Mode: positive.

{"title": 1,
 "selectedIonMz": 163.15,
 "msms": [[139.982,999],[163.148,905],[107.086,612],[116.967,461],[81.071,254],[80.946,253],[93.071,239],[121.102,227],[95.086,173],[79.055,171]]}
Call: Low-mass fragments fit 121.102 C9H13+, 107.086 C8H11+, 95.086 C7H11+. Formula: undetermined. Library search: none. It comes off at 3.0 min.

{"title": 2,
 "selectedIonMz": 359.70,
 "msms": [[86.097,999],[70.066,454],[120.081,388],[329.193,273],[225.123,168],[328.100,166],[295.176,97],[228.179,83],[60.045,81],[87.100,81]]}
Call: Low-mass fragments fit 120.081 C8H10N+, 86.097 C5H12N+. Formula: undetermined. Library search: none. It comes off at 2.4 min.

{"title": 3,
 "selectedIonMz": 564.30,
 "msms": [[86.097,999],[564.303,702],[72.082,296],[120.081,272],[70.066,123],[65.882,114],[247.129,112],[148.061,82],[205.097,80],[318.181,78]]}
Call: Low-mass fragments fit 148.061 C5H10NO4+, 120.081 C8H10N+, 86.097 C5H12N+. Formula: undetermined. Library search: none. It comes off at 2.3 min.

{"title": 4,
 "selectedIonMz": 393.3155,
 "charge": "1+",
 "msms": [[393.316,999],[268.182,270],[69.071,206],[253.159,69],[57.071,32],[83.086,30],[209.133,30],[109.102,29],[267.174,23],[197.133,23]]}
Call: Low-mass fragments fit 109.102 C8H13+. Formula: undetermined. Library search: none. It comes off at 6.9 min.

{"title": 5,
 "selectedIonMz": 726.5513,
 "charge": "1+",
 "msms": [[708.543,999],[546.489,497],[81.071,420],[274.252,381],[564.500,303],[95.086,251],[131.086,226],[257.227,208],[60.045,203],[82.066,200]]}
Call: Low-mass fragments fit 131.086 C10H11+, 82.066 C5H8N+. Formula: undetermined. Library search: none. It comes off at 6.3 min.

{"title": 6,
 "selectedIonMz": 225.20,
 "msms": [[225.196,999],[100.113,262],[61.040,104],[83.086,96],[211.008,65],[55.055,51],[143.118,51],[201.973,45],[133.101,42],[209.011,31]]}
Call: Formula: undetermined. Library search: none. It comes off at 3.4 min.

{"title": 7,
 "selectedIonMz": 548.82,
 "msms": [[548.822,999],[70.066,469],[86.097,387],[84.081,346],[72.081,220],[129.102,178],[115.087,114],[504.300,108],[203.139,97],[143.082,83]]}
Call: Low-mass fragments fit 143.082 C6H11N2O2+, 129.102 C6H13N2O+, 115.087 C5H11N2O+, 86.097 C5H12N+, 84.081 C5H10N+. Formula: undetermined. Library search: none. It comes off at 2.4 min.

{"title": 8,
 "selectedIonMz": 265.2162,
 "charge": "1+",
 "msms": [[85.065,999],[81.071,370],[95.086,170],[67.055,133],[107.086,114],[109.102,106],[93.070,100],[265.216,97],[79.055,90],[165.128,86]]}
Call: Low-mass fragments fit 165.128 C11H17O+, 109.102 C8H13+, 107.086 C8H11+, 95.086 C7H11+, 93.070 C7H9+, 85.065 C5H9O+, 79.055 C6H7+. Formula: undetermined. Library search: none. It comes off at 2.6 min.

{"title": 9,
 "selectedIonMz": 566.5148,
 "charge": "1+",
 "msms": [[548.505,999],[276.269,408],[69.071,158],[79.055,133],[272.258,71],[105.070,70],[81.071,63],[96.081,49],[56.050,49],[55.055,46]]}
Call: Low-mass fragments fit 105.070 C8H9+. Formula: undetermined. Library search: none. It comes off at 7.4 min.

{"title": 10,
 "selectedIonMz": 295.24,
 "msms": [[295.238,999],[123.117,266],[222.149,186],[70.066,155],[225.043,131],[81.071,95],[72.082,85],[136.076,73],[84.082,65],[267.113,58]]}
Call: Low-mass fragments fit 123.117 C9H15+, 81.071 C6H9+. Formula: undetermined. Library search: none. It comes off at 2.6 min.

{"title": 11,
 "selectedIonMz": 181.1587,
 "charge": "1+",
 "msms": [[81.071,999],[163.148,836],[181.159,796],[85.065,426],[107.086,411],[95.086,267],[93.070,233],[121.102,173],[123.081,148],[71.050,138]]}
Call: Low-mass fragments fit 163.148 C12H19+, 123.081 C8H11O+, 121.102 C9H13+, 107.086 C8H11+, 95.086 C7H11+, 93.070 C7H9+. Formula: undetermined. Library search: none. It comes off at 3.0 min.

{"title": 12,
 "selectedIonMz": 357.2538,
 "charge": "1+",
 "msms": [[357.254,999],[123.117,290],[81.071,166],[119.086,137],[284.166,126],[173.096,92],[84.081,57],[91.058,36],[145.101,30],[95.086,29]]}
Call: Low-mass fragments fit 173.096 C12H13O+, 145.101 C11H13+, 123.117 C9H15+, 119.086 C9H11+, 84.081 C5H10N+. Formula: undetermined. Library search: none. It comes off at 3.1 min.

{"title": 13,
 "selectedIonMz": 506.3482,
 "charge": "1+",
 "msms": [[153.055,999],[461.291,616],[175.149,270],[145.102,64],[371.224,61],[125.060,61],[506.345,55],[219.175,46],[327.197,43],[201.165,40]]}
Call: Low-mass fragments fit 153.055 C8H9O3+, 145.102 C11H13+, 125.060 C7H9O2+. Formula: undetermined. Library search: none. It comes off at 3.6 min.

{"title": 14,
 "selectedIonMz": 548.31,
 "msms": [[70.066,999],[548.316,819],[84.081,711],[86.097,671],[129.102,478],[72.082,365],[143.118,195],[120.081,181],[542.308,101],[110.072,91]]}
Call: Low-mass fragments fit 143.118 C7H15N2O+, 129.102 C6H13N2O+, 120.081 C8H10N+, 110.072 C5H8N3+, 86.097 C5H12N+, 84.081 C5H10N+. Formula: undetermined. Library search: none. It comes off at 2.4 min.

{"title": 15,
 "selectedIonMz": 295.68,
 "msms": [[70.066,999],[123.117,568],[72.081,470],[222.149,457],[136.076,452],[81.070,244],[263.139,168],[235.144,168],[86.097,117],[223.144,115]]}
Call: Low-mass fragments fit 86.097 C5H12N+, 81.070 C6H9+. Formula: undetermined. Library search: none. It comes off at 2.6 min.

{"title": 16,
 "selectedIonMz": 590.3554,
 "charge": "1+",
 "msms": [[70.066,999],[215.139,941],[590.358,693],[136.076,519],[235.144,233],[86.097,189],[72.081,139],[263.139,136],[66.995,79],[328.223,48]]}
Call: Low-mass fragments fit 136.076 C8H10NO+, 86.097 C5H12N+, 72.081 C4H10N+. Formula: undetermined. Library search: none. It comes off at 2.5 min.

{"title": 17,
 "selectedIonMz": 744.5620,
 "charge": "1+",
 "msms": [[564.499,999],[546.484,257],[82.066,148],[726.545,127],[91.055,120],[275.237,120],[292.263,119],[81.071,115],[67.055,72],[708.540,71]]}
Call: Formula: undetermined. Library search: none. It comes off at 6.3 min.

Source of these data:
Sample origin: Arthrinium phaeospermum
Mass spectrometer: Q Exactive Plus
Preparation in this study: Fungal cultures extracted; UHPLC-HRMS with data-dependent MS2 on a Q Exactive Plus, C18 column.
Method: UHPLC-HRMS ddMS2 C18 Q Exactive Plus
Project: environmental fungi dataset 01
